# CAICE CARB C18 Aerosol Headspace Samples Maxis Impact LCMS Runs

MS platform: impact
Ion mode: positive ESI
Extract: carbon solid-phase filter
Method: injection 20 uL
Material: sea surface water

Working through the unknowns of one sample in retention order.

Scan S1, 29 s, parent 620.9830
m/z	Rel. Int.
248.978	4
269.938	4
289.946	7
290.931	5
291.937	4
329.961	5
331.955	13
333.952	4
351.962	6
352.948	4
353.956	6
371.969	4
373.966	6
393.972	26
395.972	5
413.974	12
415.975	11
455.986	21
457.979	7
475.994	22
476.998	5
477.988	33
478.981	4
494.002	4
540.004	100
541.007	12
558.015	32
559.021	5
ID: Reads as inorganic or metal-containing ion. (p = 0.80)

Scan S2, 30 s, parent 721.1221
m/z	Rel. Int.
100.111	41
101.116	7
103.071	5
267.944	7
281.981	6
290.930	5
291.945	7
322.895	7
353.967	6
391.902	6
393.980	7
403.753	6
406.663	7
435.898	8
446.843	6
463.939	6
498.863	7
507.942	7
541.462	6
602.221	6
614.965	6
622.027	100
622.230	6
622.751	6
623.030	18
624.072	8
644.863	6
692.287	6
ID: Low-mass fragments fit 100.111 C6H14N+.

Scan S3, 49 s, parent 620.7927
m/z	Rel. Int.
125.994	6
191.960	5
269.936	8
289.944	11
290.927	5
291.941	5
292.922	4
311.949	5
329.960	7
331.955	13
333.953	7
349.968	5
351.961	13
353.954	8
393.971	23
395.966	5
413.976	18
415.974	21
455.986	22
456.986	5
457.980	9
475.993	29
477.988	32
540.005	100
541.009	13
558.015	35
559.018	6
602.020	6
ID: Reads as inorganic or metal-containing ion. (p = 0.80)

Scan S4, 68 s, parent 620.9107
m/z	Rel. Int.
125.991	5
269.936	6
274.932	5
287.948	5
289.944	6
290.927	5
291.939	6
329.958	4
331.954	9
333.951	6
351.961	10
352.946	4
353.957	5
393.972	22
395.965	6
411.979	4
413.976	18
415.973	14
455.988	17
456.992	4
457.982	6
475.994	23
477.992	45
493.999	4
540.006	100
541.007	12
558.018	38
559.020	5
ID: Reads as inorganic or metal-containing ion. (p = 0.80)

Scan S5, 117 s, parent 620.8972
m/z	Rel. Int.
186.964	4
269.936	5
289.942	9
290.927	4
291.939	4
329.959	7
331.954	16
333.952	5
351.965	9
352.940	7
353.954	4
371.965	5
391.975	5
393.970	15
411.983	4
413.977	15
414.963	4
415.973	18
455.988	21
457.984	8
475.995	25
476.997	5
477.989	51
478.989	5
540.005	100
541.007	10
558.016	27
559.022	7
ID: Reads as inorganic or metal-containing ion. (p = 0.80)

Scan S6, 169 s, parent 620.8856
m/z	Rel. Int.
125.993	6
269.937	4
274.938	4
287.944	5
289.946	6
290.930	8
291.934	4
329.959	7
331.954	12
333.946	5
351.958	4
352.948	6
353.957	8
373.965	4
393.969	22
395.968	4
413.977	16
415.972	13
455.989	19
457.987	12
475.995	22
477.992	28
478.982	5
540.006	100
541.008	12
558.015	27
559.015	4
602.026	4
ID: Reads as inorganic or metal-containing ion. (p = 0.80)

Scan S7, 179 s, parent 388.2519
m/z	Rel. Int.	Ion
89.057	10
119.874	11
119.953	15
131.070	12	C6H11O3+
133.086	100	C6H13O3+ (piece *CCOCCOCCO)
146.997	10
149.025	11	C8H5O3+
164.933	12
165.071	10	C13H9+
176.091	11	C7H14NO4+
177.111	45	C8H17O4+ (piece *CCOCCOCCOCCO)
178.113	8
195.114	10
221.138	11
221.170	12
222.963	9
239.147	16	C10H23O6+ (piece *OCCOCCOCCOCCOCCO)
248.950	10
266.924	9
267.175	11
283.168	10
327.217	12
352.811	9
353.222	8
371.225	21	C16H35O9+ loss of NH3
372.234	8
373.154	8
373.243	8
ID: Likely Octaethylene glycol, OCCOCCOCCOCCOCCOCCOCCOCCO (C16H34O9, [M+NH4]+). (p = 0.85).
Structure candidates for C16H34O9 [M+NH4]+, most likely first: 0.85 Octaethylene glycol, OCCOCCOCCOCCOCCOCCOCCOCCO; 0.15 none of these

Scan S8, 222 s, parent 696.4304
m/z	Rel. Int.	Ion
89.943	8
117.091	7	C6H13O2+
126.106	9
131.072	9	C6H11O3+
133.086	100	C6H13O3+ (piece *CCOCCOCCO)
134.089	11
135.088	7
161.118	9	C8H17O3+
175.097	13	C8H15O4+
177.114	72	C8H17O4+ (piece *CCOCCOCCOCCO)
178.117	22
219.132	9
221.139	27	C10H21O5+ (piece *CCOCCOCCOCCOCCO)
222.141	15
224.149	9	C9H22NO5+
273.011	8
372.958	8
459.284	8	C20H43O11+ (piece *OCCOCCOCCOCCOCCOCCOCCOCCOCCOCCO)
485.289	16
560.444	8
601.767	7
608.910	8
622.035	16
626.528	8
679.409	21	C30H63O16+ loss of NH3
680.401	9	C29H62NO16+ loss of CH4
696.431	26	C30H66NO16+ (precursor)
696.438	9	C30H66NO16+ (precursor)
ID: Likely HO-PEG15-OH, OCCOCCOCCOCCOCCOCCOCCOCCOCCOCCOCCOCCOCCOCCOCCO (C30H62O16, [M+NH4]+). (p = 0.85).
Structure candidates for C30H62O16 [M+NH4]+, most likely first: 0.85 HO-PEG15-OH, OCCOCCOCCOCCOCCOCCOCCOCCOCCOCCOCCOCCOCCOCCOCCO; 0.15 none of these

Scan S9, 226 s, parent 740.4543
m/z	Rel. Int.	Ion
66.889	11
89.059	12	C4H9O2+
117.048	11
117.095	10
131.065	12
133.086	100	C6H13O3+
134.084	11
177.115	56
178.116	20
221.141	26
222.148	11	C13H20NO2+
263.153	10
267.191	13
269.027	12	C11H9O8+
309.199	11
311.218	11	C18H31O4+
334.085	10
376.901	10
397.234	13	C25H33O4+
441.271	16
444.873	10
469.157	10
486.851	12
514.952	11
568.769	11
723.432	27	C32H67O17+ loss of NH3
724.440	24	C31H66NO17+ loss of CH4
740.460	29	C32H70NO17+ (precursor)
ID: Tentative composition C32H70NO17+. (p = 0.74)

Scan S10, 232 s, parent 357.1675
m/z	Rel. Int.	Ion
60.940	12
125.097	12	C8H13O+
131.058	14
137.095	13	C9H13O+
148.080	10
186.924	10
195.078	14
209.085	11
221.079	26	C12H13O4+ loss of C9H12O
221.188	10
222.085	10
233.088	10
234.100	23
235.097	66	C13H15O4+ loss of C8H10O
235.129	10
236.106	100
236.216	14
237.112	20
238.120	10
251.118	12
267.149	10
295.175	10
297.208	10
338.256	11
340.150	11
342.143	24
342.188	10
357.171	60	C21H25O5+ (precursor)
ID: Tentative composition C21H25O5+. (p = 0.57)

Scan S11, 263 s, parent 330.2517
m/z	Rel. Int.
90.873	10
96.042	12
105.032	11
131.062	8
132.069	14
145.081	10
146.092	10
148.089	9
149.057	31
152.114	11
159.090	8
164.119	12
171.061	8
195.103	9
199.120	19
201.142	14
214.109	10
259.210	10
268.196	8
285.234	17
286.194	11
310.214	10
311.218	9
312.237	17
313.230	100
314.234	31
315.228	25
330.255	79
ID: Neutral losses: CH3NO to 285.234. Formula candidates: C20H32N3O+, score 0.68. If right, neutral C20H31N3O, [M+H]+. Under C20H32N3O+: main product ions: 313.230 C20H29N2O+, 286.194 C17H24N3O+, 285.234 C19H29N2+, 164.119 C9H14N3+, 159.090 C10H11N2+, 131.062 C8H7N2+, 105.032 C7H5O+.

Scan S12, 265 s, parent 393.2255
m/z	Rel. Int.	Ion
149.028	11
149.075	8
176.926	11
210.105	11
212.996	11
221.079	9
223.141	11
235.100	13	C14H11N4+ loss of C9H18O2
236.107	100	C16H14NO+ loss of C7H15N3O
237.107	24
238.112	14
249.101	10	C16H13N2O+ loss of C7H16N2O
256.970	9
279.170	10
280.897	11
281.918	9
292.945	10
309.100	11
346.883	12
347.239	9
351.043	9
364.147	9
375.220	10	C23H27N4O+ loss of H2O
376.187	11
378.205	30
379.210	9
391.257	10
393.229	70	C23H29N4O2+ (precursor)
ID: Tentative composition C23H29N4O2+. (p = 0.57).
Structure candidates for C23H28N4O2 [M+H]+, most likely first: 0.38 CCCC(O)N(Cc1c(-c2ccc(OC)cc2)[nH]c2ccccc12)C1=NCCN1; 0.07 CCC(C)(O)N(Cc1c(-c2ccc(OC)cc2)[nH]c2ccccc12)C1=NCCN1; 0.55 none of these

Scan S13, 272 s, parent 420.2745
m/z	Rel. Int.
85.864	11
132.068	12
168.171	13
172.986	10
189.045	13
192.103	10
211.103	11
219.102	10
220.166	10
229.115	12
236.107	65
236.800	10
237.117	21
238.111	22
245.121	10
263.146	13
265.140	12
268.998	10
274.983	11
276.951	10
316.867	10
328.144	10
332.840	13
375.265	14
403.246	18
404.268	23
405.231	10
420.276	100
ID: Neutral losses: NH3 to 403.246.

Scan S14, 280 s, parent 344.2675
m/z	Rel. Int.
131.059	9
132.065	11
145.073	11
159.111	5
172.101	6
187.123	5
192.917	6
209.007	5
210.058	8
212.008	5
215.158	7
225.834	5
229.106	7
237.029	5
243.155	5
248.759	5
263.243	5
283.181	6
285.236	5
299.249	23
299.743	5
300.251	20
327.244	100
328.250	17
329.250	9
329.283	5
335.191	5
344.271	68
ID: Neutral losses: NH3 to 327.244, CH3NO to 299.249. Formula candidates: C21H34N3O+, score 0.89. If right, neutral C21H33N3O, [M+H]+. Under C21H34N3O+: assigned ions: 327.244 C21H31N2O+, 299.249 C20H31N2+, 285.236 C19H29N2+, 187.123 C12H15N2+, 131.059 C8H7N2+.

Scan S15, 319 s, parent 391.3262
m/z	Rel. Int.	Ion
84.091	5
87.873	4
104.992	6
111.051	7	C3H8N2NaO+
127.998	6
144.879	7
149.028	5
150.024	4
173.112	7
174.045	5
177.090	4
180.956	6
187.082	5
197.974	5
199.109	4
220.966	6
264.195	100	C14H27NNaO2+ loss of C8H17N
265.200	13
278.210	6	C15H29NNaO2+ loss of C7H15N
292.241	5
293.234	5
306.188	7
340.216	5
348.351	5
364.250	4
374.298	4
376.268	4
391.328	53	C22H44N2NaO2+ (precursor)
ID: Tentative composition C22H44N2NaO2+. This ion alone may not settle the call. (p = 0.85)

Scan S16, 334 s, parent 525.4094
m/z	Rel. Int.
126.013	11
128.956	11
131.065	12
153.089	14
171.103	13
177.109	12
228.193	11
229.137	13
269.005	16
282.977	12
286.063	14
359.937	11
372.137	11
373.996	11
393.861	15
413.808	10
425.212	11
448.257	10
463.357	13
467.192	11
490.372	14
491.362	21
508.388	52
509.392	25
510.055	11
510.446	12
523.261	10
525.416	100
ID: Neutral losses: NH3 to 508.388, H2O + NH3 to 490.372.

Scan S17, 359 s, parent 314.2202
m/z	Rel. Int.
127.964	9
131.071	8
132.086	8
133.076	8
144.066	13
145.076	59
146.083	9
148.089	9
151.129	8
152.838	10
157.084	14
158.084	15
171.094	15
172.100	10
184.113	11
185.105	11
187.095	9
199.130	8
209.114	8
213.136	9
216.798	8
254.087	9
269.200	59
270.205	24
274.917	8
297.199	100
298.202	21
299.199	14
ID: Neutral losses: CH3NO to 269.200. Formula candidates: C19H28N3O+, score 0.18.

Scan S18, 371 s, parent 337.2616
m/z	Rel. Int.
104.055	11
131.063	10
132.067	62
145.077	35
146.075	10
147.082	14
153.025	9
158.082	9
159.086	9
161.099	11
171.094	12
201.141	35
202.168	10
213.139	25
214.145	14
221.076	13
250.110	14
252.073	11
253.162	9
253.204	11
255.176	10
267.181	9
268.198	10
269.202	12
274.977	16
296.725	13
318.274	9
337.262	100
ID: Neutral losses: C5H8 to 269.202.

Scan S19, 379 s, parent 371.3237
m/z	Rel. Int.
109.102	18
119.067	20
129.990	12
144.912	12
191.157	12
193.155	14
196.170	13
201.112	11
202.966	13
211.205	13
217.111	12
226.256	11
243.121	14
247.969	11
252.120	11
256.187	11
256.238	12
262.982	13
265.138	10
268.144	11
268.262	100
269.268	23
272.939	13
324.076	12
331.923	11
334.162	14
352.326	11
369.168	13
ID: Low-mass fragments fit 109.102 C8H13+. Formula candidates: C21H43N2O3+, score 0.23.
